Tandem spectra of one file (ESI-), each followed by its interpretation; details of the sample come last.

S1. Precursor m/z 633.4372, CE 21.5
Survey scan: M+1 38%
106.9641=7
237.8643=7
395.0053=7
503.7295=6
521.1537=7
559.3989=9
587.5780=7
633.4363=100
Ion formula probably C37H61O8-. RT 8.8 min.

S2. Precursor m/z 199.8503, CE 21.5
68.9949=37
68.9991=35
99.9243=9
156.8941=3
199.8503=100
Likely inorganic or metal-containing ion. A better scan would help confirm this. (p = 0.78). RT 8.8 min.

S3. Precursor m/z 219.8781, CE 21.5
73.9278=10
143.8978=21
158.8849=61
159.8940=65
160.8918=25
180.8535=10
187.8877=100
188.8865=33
Likely inorganic or metal-containing ion. (p = 0.80). RT 8.7 min.

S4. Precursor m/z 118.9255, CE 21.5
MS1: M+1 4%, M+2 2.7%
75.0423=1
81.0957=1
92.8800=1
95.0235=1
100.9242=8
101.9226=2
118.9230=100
Likely inorganic or metal-containing ion. (p = 0.65). RT 8.8 min.

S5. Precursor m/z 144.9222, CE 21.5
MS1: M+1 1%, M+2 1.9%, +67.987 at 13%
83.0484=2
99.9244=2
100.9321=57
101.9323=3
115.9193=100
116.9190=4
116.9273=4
Likely inorganic or metal-containing ion. (p = 0.80). RT 8.7 min.

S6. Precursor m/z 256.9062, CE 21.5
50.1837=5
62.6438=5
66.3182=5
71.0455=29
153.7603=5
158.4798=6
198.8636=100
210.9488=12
Likely inorganic or metal-containing ion. A better scan would help confirm this. (p = 0.78). RT 8.8 min.

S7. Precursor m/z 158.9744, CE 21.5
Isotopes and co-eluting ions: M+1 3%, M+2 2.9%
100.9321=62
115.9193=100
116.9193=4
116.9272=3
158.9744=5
Likely inorganic or metal-containing ion. (p = 0.80). RT 8.8 min.

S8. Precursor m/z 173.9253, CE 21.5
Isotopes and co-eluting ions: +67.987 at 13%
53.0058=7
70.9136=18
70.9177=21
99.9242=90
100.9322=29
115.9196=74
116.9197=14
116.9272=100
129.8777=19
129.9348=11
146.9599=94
Likely inorganic or metal-containing ion. (p = 0.80). RT 8.7 min.

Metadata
Species: Solanum lycopersicum
Acquired on: Thermo Q Exactive Plus Orbitrap
Method: C30 reversed phase, negative mode
Strain: Moneymaker
Treatment: hypoxia (48 h waterlogging)
Material: roots
Extract: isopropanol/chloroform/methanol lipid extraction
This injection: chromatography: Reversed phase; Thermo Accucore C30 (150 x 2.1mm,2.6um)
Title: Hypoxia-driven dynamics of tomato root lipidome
